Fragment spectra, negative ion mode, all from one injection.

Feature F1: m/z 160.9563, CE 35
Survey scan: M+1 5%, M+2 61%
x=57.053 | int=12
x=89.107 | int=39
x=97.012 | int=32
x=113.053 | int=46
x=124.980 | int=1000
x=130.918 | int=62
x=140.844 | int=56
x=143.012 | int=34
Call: Best ion formula, uncertain: C6H3Cl2O-. Possibly formed in the source. Elutes at 2676 s.

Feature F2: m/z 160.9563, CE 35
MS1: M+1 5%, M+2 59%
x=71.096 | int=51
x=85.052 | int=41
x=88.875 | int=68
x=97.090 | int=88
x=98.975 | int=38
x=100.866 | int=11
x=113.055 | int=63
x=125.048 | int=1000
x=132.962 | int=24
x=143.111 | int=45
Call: Ion formula C6H3Cl2O-; adduct and structure open. A better scan would help confirm this. Much of the strong signal is not assigned to this ion. Elutes at 2681 s.

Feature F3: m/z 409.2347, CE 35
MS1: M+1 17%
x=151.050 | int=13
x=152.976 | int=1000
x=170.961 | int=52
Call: Likely the lipid LPA 16:0 (C19H39O7P, [M-H]-). A better scan would help confirm this. Elutes at 2682 s.

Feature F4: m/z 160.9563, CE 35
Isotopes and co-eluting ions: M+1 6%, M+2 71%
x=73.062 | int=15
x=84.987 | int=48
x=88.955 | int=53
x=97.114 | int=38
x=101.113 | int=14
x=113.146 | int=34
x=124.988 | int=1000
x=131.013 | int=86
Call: Best ion formula, uncertain: C6H3Cl2O-. A better scan would help confirm this. Much of the strong signal is not assigned to this ion. Elutes at 2674 s.

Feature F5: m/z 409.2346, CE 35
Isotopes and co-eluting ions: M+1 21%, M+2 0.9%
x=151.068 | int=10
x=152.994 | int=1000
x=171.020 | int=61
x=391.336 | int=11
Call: Best ion formula, uncertain: C19H38O7P-. A better scan would help confirm this. Much of the strong signal is not assigned to this ion. Elutes at 2670 s.

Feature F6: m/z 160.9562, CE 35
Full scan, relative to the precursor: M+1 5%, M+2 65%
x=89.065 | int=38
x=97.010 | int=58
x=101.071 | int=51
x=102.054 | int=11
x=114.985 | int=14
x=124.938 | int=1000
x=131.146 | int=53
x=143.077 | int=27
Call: Ion formula C6H3Cl2O-; adduct and structure open. A better scan would help confirm this. Elutes at 2671 s.

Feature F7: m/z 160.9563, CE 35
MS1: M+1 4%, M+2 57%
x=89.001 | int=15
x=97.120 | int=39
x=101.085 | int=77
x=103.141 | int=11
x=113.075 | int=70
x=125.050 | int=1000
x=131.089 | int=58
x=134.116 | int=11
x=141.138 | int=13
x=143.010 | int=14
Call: Best ion formula, uncertain: C6H3Cl2O-. A better scan would help confirm this. Much of the strong signal is not assigned to this ion. Elutes at 2672 s.

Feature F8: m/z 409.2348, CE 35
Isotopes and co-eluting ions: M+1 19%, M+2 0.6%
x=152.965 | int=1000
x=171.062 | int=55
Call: Best ion formula, uncertain: C19H38O7P-. A better scan would help confirm this. Much of the strong signal is not assigned to this ion. Elutes at 2675 s.

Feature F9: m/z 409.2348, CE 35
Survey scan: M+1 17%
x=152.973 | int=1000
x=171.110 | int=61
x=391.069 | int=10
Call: Best ion formula, uncertain: C19H38O7P-. A better scan would help confirm this. Much of the strong signal is not assigned to this ion. Elutes at 2672 s.

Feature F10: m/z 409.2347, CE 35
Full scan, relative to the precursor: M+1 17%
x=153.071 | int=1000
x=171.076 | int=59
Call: Best ion formula, uncertain: C19H38O7P-. A better scan would help confirm this. Elutes at 2680 s.
Annotated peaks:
153.071 C12H9-

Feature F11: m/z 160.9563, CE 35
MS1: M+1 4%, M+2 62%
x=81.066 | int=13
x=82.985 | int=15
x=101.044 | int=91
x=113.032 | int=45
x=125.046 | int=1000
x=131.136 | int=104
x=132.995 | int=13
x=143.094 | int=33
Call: Best ion formula, uncertain: C6H3Cl2O-. A better scan would help confirm this. Much of the strong signal is not assigned to this ion. Elutes at 2678 s.

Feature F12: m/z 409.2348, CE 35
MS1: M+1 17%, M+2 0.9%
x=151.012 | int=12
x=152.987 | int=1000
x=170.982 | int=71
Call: Best ion formula, uncertain: C19H38O7P-. A better scan would help confirm this. Much of the strong signal is not assigned to this ion. Elutes at 2679 s.

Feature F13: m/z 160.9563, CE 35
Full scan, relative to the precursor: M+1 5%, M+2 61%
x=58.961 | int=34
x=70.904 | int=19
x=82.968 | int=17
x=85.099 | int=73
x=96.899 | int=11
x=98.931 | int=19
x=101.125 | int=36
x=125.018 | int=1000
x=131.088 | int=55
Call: Ion formula C6H3Cl2O-; adduct and structure open. A better scan would help confirm this. Much of the strong signal is not assigned to this ion. Elutes at 2679 s.

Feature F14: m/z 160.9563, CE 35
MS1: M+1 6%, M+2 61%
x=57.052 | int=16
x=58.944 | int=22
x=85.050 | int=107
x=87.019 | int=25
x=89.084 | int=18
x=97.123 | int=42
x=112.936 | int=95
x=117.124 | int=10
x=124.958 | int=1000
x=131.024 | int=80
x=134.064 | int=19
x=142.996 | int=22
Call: Ion formula C6H3Cl2O-; adduct and structure open. A better scan would help confirm this. Elutes at 2683 s.

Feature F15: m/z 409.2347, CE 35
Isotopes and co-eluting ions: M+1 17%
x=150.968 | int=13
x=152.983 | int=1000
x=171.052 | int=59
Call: Best ion formula, uncertain: C19H38O7P-. A better scan would help confirm this. Elutes at 2673 s.

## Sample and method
Listed for the study as a whole: Jatropha curcas, blank sample
Mass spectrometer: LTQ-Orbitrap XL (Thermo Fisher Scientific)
Sample metadata: organism: Jatropha curcas; isolate: KDRI2022_SE15_JC0002; tissue: fruit
Title: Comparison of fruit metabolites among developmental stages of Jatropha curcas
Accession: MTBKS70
